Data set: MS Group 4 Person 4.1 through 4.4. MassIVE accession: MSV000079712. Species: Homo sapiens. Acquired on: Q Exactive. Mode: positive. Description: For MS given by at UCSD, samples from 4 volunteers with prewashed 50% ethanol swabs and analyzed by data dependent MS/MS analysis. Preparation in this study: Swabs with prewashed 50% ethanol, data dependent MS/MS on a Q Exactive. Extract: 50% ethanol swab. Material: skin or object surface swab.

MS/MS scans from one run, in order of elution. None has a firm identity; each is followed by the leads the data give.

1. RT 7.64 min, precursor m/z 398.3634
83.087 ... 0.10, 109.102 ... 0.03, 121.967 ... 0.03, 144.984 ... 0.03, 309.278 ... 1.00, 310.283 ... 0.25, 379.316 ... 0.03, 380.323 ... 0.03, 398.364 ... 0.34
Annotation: Best ion formula, uncertain: C24H48NO3+. This scan alone may not settle the call. Estimated probability 0.72.
Peaks: m/z 309.278 C20H37O2+ loss of C4H11NO; m/z 398.364 C24H48NO3+ (precursor)

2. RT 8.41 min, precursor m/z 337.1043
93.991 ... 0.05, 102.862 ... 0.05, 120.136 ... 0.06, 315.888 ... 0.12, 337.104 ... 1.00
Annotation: Best ion formula, uncertain: C18H18NaO5+.

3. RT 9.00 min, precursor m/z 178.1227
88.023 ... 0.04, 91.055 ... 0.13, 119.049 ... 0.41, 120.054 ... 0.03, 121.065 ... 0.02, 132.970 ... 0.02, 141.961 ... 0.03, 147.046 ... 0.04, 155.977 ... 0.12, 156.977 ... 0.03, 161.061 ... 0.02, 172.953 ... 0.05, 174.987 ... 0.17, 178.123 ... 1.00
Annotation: Best ion formula, uncertain: C11H16NO+. Estimated probability 0.87.
Peaks: m/z 91.055 C7H7+ loss of C4H9NO; m/z 119.049 C8H7O+ loss of C3H9N; m/z 121.065 C8H9O+ loss of C3H7N; m/z 178.123 C11H16NO+ (precursor)
